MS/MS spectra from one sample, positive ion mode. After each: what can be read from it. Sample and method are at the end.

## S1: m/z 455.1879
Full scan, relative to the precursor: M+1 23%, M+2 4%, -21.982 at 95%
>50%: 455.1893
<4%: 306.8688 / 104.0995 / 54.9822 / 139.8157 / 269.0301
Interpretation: Ion formula probably C20H32NaO10+. Another ion of the same compound would help confirm this. RT 0.3 min.

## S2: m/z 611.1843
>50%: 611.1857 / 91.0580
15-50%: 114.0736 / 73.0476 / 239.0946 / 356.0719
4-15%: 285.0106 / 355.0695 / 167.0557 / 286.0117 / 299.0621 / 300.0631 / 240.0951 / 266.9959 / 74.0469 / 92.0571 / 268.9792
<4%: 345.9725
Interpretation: Reads as siloxane background ion. RT 13.9 min.

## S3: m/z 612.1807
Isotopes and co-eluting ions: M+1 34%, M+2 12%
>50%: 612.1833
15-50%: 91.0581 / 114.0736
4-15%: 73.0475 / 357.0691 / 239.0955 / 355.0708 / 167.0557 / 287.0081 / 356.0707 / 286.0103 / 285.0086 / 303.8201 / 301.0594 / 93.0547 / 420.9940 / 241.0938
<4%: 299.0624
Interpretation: Small ions: 93.0547 C3H9O3+. RT 13.9 min.

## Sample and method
Sample origin: Mus musculus
MS platform: Thermo Q Exactive HF hybrid Orbitrap
Study design: Murine pancreatic cancer cells were treated with the glutamine antagonist DON or vehicle and analysed by lipidomics. The study asks how broad glutamine antagonism changes membrane lipid levels in PDAC cells.
Material: Cultured cells
Treatment: vehicle
Sample: chromatography: HILIC; WatersTM CSH-C18 (2.1 x100 mm, 1.7 μm); vehicle: Vehicle
Project: Targeting Pancreatic Cancer Metabolic Dependencies through Glutamine Antagonism (Lipidomics mus musculus)
